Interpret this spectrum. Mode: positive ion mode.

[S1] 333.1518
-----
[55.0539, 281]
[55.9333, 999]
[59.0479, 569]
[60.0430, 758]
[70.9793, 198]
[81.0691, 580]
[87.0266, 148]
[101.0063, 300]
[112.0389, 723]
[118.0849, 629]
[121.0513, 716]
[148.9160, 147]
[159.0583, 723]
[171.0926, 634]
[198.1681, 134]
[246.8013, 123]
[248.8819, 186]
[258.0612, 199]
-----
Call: Low-mass fragments fit 118.0849 C5H12NO2+, 112.0389 C5H6NO2+, 59.0479 C3H7O+, 55.0539 C4H7+. Retention 0.8 min.

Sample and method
Species: Thapsia garganica
Preparation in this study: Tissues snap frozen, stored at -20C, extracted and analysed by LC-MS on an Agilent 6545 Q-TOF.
Title: Thapsia Chemical Defense
MassIVE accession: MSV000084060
